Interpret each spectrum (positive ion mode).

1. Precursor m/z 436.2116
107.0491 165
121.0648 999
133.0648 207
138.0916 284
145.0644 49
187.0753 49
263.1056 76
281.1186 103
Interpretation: Ion formula probably C26H30NO5+. Confidence 0.65. It comes off at 3.7 min.
Peak assignments: 107.0491: C7H7O+ | 121.0648: C8H9O+ | 133.0648: C9H9O+ | 138.0916: C8H12NO+ | 145.0644: C10H9O+ | 187.0753: C12H11O2+

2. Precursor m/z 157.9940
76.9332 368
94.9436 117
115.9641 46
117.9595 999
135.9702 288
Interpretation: Reads as inorganic or metal-containing ion. Confidence 0.80. It comes off at 11.9 min.

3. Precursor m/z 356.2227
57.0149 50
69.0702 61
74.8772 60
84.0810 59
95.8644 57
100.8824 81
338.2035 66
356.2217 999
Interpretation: Ion formula probably C22H30NO3+. This scan alone may not settle the call. It comes off at 4.0 min.

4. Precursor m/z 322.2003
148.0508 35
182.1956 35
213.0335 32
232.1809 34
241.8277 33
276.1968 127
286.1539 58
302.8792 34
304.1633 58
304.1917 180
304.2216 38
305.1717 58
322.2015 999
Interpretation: Ion formula probably C18H28NO4+. This scan alone may not settle the call. It comes off at 3.2 min.

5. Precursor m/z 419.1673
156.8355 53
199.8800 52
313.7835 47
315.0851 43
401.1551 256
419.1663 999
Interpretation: Ion formula probably C20H28NaO8+. This scan alone may not settle the call. It comes off at 3.3 min.

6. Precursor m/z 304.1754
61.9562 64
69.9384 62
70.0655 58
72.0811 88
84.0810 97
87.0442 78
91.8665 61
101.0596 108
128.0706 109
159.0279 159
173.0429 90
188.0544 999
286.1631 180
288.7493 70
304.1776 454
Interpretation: Composition C14H26NO6+; not identified further. This scan alone may not settle the call. It comes off at 0.5 min.

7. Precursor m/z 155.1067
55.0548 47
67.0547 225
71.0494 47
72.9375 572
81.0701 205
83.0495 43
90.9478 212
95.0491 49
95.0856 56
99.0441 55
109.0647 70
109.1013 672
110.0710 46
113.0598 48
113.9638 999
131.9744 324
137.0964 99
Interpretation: Likely formula C9H14O2 ([M+H]+, ion C9H15O2+). Some main peaks are unassigned, so the spectrum may be mixed. It comes off at 2.7 min.

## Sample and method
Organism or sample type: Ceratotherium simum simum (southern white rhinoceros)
Acquired on: Q Exactive
Preparation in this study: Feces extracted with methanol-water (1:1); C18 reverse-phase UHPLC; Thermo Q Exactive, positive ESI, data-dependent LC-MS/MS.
Sex: female
Material: feces
Setting: zoo
Extract: methanol-water (1:1)
Latitude and longitude as deposited: 32.88 N, 117.23 W
Method: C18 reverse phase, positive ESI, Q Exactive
Health: healthy
Data set: SD Zoo - Rhino fecal samples 2019
